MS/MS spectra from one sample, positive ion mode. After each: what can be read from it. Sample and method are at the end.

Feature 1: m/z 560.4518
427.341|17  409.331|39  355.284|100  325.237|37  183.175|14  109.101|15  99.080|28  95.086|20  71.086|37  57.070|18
Tentative composition C31H62NO7+. Retention 540 s.
Peak formulas, by exact mass: 427.341 C25H47O5+; 355.284 C21H39O4+; 183.175 C12H23O+; 109.101 C8H13+; 99.080 C6H11O+; 95.086 C7H11+; 71.086 C5H11+; 57.070 C4H9+

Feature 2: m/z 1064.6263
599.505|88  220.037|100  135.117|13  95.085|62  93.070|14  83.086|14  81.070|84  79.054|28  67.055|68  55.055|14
By mass alone: 135.117 C10H15+, 95.085 C7H11+, 93.070 C7H9+, 83.086 C6H11+, 81.070 C6H9+, 79.054 C6H7+, 67.055 C5H7+, 55.055 C4H7+. Retention 541 s.

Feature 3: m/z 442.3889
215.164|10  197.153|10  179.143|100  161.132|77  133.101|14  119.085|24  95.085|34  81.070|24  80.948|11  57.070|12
Ion C26H52NO4+, likely [M+NH4]+ of C26H48O4; structure open. Confidence 0.78. Retention 546 s.
Peak formulas, by exact mass: 215.164 C12H23O3+; 197.153 C12H21O2+; 179.143 C12H19O+; 161.132 C12H17+; 133.101 C10H13+; 119.085 C9H11+; 95.085 C7H11+; 81.070 C6H9+; 57.070 C4H9+

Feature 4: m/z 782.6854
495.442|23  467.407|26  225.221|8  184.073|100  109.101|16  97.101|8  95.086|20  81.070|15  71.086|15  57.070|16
By mass alone: 109.101 C8H13+, 97.101 C7H13+, 95.086 C7H11+, 81.070 C6H9+, 71.086 C5H11+, 57.070 C4H9+. Retention 551 s.

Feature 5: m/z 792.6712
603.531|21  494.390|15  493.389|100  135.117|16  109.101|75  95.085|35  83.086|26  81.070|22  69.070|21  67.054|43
Tentative composition C48H90NO7+. Retention 553 s.
Peak formulas, by exact mass: 493.389 C30H53O5+; 135.117 C10H15+; 109.101 C8H13+; 95.085 C7H11+; 83.086 C6H11+; 81.070 C6H9+; 69.070 C5H9+; 67.054 C5H7+

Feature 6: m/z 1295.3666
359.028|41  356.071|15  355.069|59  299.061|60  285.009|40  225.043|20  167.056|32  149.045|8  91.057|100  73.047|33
Likely siloxane background ion. Confidence 0.95. Retention 556 s.

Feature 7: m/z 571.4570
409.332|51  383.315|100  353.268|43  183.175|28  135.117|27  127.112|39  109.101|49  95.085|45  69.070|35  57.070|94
Tentative composition C33H63O7+. Retention 560 s.
Peak formulas, by exact mass: 409.332 C25H45O4+; 383.315 C23H43O4+; 353.268 C21H37O4+; 183.175 C12H23O+; 135.117 C10H15+; 127.112 C8H15O+; 109.101 C8H13+; 95.085 C7H11+; 69.070 C5H9+; 57.070 C4H9+

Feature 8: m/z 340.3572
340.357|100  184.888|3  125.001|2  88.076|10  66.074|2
Tentative composition C22H46NO+. Confidence 0.81. Retention 566 s.
Peak formulas, by exact mass: 340.357 C22H46NO+ precursor; 88.076 C4H10NO+
Chance of each structure for C22H45NO [M+H]+: Docosanamide, CCCCCCCCCCCCCCCCCCCCCC(N)=O (0.24); 4-octadecylmorpholine, CCCCCCCCCCCCCCCCCCN1CCOCC1 (0.06); something else (0.70)

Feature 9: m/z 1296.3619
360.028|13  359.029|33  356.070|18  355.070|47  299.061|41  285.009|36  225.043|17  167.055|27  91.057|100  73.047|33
Likely siloxane background ion. Confidence 0.95. Retention 567 s.

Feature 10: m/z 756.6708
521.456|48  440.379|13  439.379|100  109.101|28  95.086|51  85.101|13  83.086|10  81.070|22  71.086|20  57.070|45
Tentative composition C45H90NO7+. Retention 569 s.
Peak formulas, by exact mass: 439.379 C27H51O4+; 109.101 C8H13+; 95.086 C7H11+; 85.101 C6H13+; 83.086 C6H11+; 81.070 C6H9+; 71.086 C5H11+; 57.070 C4H9+

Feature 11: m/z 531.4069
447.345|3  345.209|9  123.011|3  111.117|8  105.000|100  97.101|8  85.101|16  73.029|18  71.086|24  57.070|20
[M+H]+ of C30H58O5S; probably CCCCCCCCCCCCOC(=O)CCSCCC(=O)OCCCCCCC(O)CCCCC or a near isomer. Confidence 0.86. Retention 574 s.
Peak formulas, by exact mass: 345.209 C18H33O4S+; 111.117 C8H15+; 105.000 C3H5O2S+; 97.101 C7H13+; 85.101 C6H13+; 73.029 C3H5O2+; 71.086 C5H11+; 57.070 C4H9+
Chance of each structure for C30H58O5S [M+H]+: Didodecyl 3,3'-sulphinylbispropionate, CCCCCCCCCCCCOC(=O)CC[S+]([O-])CCC(=O)OCCCCCCCCCCCC (0.30); CCCCCCCCCCCCOC(=O)CCSCCC(=O)OCCCCCCC(O)CCCCC (0.05); CCCCCCCCCCCCOC(=O)CCSCC(O)C(=O)OCCCCCCCCCCCC (0.04); CC(C)CCCCCCCCCOC(=O)CC[S+]([O-])CCC(=O)OCCCCCCCCCC(C)C (in silico) (0.03); CCCCCCCCCCCCOC(=O)CCSCCC(=O)OCCCCCCCCCCCCO (in silico) (0.03); something else (0.55)

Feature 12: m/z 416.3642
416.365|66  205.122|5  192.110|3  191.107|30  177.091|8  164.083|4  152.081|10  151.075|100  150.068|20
Ranked ion formulas (unconfirmed): C24H51NO2P+ 0.11. Retention 582 s.

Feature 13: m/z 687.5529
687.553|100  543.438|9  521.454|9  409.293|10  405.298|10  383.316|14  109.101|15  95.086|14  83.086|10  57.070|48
Tentative composition C41H76NaO6+. Confidence 0.61. Retention 585 s.
Peak formulas, by exact mass: 687.553 C41H76NaO6+ precursor; 543.438 C33H60NaO4+; 409.293 C22H42NaO5+; 405.298 C23H42NaO4+; 383.316 C23H43O4+; 109.101 C8H13+; 95.086 C7H11+; 83.086 C6H11+; 57.070 C4H9+

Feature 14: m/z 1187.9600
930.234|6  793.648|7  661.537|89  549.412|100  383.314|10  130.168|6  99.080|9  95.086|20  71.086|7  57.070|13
By mass alone: 95.086 C7H11+, 71.086 C5H11+, 57.070 C4H9+. Retention 591 s.

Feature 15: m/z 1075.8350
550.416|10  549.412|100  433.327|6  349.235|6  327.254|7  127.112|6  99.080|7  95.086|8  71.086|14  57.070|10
The ion is C62H116NaO12+. Some main peaks are unassigned, so the spectrum may be mixed. Retention 592 s.

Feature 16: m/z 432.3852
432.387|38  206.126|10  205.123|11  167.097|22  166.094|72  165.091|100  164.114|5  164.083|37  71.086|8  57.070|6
By mass alone: 71.086 C5H11+, 57.070 C4H9+. Retention 592 s.

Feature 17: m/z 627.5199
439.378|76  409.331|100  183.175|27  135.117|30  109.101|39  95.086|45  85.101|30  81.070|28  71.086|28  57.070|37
Tentative composition C37H71O7+. Confidence 0.51. Retention 596 s.
Peak formulas, by exact mass: 439.378 C27H51O4+; 409.331 C25H45O4+; 183.175 C12H23O+; 135.117 C10H15+; 109.101 C8H13+; 95.086 C7H11+; 85.101 C6H13+; 81.070 C6H9+; 71.086 C5H11+; 57.070 C4H9+

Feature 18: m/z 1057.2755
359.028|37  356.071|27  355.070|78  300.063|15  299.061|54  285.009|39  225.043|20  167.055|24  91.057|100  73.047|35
Likely siloxane background ion. Confidence 0.95. Retention 600 s.

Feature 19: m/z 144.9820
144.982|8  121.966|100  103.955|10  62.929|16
Likely inorganic or metal-containing ion. Confidence 0.80. Retention 607 s.

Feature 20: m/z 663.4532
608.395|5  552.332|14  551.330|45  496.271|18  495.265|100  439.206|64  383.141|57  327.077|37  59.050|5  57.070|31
Likely Tris(2,4-di-tert-butylphenyl)phosphate, CC(C)(C)c1ccc(OP(=O)(Oc2ccc(C(C)(C)C)cc2C(C)(C)C)Oc2ccc(C(C)(C)C)cc2C(C)(C)C)c(C(C)(C)C)c1 (C42H63O4P, [M+H]+). Confidence 0.81. Retention 610 s.
Peak formulas, by exact mass: 551.330 C34H48O4P+; 495.265 C30H40O4P+; 383.141 C22H24O4P+; 327.077 C18H16O4P+; 59.050 C3H7O+; 57.070 C4H9+ (piece *C(C)(C)C)
Chance of each structure for C42H63O4P [M+H]+: Tris(2,4-di-tert-butylphenyl)phosphate, CC(C)(C)c1ccc(OP(=O)(Oc2ccc(C(C)(C)C)cc2C(C)(C)C)Oc2ccc(C(C)(C)C)cc2C(C)(C)C)c(C(C)(C)C)c1 (0.81); something else (0.19)

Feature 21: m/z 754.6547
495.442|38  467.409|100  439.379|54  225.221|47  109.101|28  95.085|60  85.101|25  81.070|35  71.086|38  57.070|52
Ion C45H88NO7+, likely [M+NH4]+ of C45H84O7; structure open. Confidence 0.77. Retention 614 s.
Peak formulas, by exact mass: 495.442 C31H59O4+; 467.409 C29H55O4+; 439.379 C27H51O4+; 225.221 C15H29O+; 109.101 C8H13+; 95.085 C7H11+; 85.101 C6H13+; 81.070 C6H9+; 71.086 C5H11+; 57.070 C4H9+

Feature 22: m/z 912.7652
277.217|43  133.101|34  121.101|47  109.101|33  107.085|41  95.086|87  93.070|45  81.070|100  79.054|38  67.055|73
Tentative composition C57H102NO7+. The call may need more than this one scan. Confidence 0.51. Retention 615 s.
Peak formulas, by exact mass: 277.217 C18H29O2+; 133.101 C10H13+; 121.101 C9H13+; 109.101 C8H13+; 107.085 C8H11+; 95.086 C7H11+; 93.070 C7H9+; 81.070 C6H9+; 79.054 C6H7+; 67.055 C5H7+

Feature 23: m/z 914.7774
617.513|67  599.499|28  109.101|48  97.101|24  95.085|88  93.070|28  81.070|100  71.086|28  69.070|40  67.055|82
Tentative composition C57H104NO7+. Retention 626 s.
Peak formulas, by exact mass: 617.513 C39H69O5+; 109.101 C8H13+; 97.101 C7H13+; 95.085 C7H11+; 93.070 C7H9+; 81.070 C6H9+; 71.086 C5H11+; 69.070 C5H9+; 67.055 C5H7+

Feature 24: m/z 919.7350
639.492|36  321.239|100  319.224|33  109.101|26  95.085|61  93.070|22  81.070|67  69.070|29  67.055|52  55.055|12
Tentative composition C57H100NaO7+. Retention 628 s.
Peak formulas, by exact mass: 321.239 C18H34NaO3+; 319.224 C18H32NaO3+; 109.101 C8H13+; 95.085 C7H11+; 93.070 C7H9+; 81.070 C6H9+; 69.070 C5H9+; 67.055 C5H7+; 55.055 C4H7+

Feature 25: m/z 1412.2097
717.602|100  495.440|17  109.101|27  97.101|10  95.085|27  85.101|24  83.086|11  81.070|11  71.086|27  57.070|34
The ion is C86H164NaO12+. Another ion of the same compound would help confirm this. Confidence 0.96. Retention 647 s.
Peak formulas, by exact mass: 109.101 C8H13+; 97.101 C7H13+; 95.085 C7H11+; 85.101 C6H13+; 83.086 C6H11+; 81.070 C6H9+; 71.086 C5H11+; 57.070 C4H9+

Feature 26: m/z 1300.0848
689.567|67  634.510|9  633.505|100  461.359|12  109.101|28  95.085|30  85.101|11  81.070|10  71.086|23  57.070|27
By mass alone: 109.101 C8H13+, 95.085 C7H11+, 85.101 C6H13+, 81.070 C6H9+, 71.086 C5H11+, 57.070 C4H9+. Retention 667 s.

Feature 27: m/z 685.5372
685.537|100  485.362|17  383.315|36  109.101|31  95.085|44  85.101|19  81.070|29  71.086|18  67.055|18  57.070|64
Ion C41H74NaO6+, likely [M+Na]+ of C41H74O6; structure open. Confidence 0.91. Retention 674 s.
Peak formulas, by exact mass: 685.537 C41H74NaO6+ precursor; 485.362 C29H50NaO4+; 109.101 C8H13+; 95.085 C7H11+; 85.101 C6H13+; 81.070 C6H9+; 71.086 C5H11+; 67.055 C5H7+; 57.070 C4H9+

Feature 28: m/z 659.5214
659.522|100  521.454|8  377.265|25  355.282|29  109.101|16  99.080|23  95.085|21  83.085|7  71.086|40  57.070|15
Ion C39H72NaO6+, likely [M+Na]+ of C39H72O6; structure open. Confidence 0.97. Retention 674 s.
Peak formulas, by exact mass: 659.522 C39H72NaO6+ precursor; 377.265 C21H38NaO4+; 355.282 C19H40NaO4+; 109.101 C8H13+; 99.080 C6H11O+; 95.085 C7H11+; 83.085 C6H11+; 71.086 C5H11+; 57.070 C4H9+

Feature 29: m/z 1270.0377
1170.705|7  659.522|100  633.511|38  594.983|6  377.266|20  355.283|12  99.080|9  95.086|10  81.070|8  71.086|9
By mass alone: 99.080 C6H11O+, 95.086 C7H11+, 81.070 C6H9+, 71.086 C5H11+. Retention 676 s.

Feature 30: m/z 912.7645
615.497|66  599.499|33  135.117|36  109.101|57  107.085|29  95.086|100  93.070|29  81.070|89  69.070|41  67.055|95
Tentative composition C57H102NO7+. Retention 678 s.
Peak formulas, by exact mass: 615.497 C39H67O5+; 135.117 C10H15+; 109.101 C8H13+; 107.085 C8H11+; 95.086 C7H11+; 93.070 C7H9+; 81.070 C6H9+; 69.070 C5H9+; 67.055 C5H7+

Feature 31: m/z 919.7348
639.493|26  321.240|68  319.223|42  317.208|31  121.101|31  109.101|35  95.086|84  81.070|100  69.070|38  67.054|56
Tentative composition C57H100NaO7+. Retention 686 s.
Peak formulas, by exact mass: 639.493 C39H68NaO5+; 321.240 C18H34NaO3+; 319.223 C18H32NaO3+; 317.208 C18H30NaO3+; 121.101 C9H13+; 109.101 C8H13+; 95.086 C7H11+; 81.070 C6H9+; 69.070 C5H9+; 67.054 C5H7+

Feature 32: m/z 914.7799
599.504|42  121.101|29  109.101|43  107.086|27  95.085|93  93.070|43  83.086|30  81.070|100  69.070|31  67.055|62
Ion C57H104NO7+, likely [M+NH4]+ of C57H100O7; structure open. Confidence 0.93. Retention 688 s.
Peak formulas, by exact mass: 599.504 C39H67O4+; 121.101 C9H13+; 109.101 C8H13+; 107.086 C8H11+; 95.085 C7H11+; 93.070 C7H9+; 83.086 C6H11+; 81.070 C6H9+; 69.070 C5H9+; 67.055 C5H7+

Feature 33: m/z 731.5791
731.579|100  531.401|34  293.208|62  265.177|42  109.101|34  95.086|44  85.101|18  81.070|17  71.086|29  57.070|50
By mass alone: 109.101 C8H13+, 95.086 C7H11+, 85.101 C6H13+, 81.070 C6H9+, 71.086 C5H11+, 57.070 C4H9+. Ranked ion formulas (unconfirmed): C40H79N2O9+ 0.18. Retention 690 s.

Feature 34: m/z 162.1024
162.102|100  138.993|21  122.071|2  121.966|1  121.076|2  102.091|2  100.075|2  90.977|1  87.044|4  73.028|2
Tentative composition C9H12N3+. The call may need more than this one scan. Retention 708 s.

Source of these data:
Species named by the depositors: Homo sapiens
Mass spectrometer: Q Exactive
Preparation in this study: Thermo Q Exactive, C18 reversed-phase UHPLC, positive polarity data-dependent LC-MS/MS.
Run details: material: baby formula; product: Abbot Pro Advance; method: C18 RP-UHPLC, positive mode, Q Exactive
Title: FOOD Project - Baby Formula
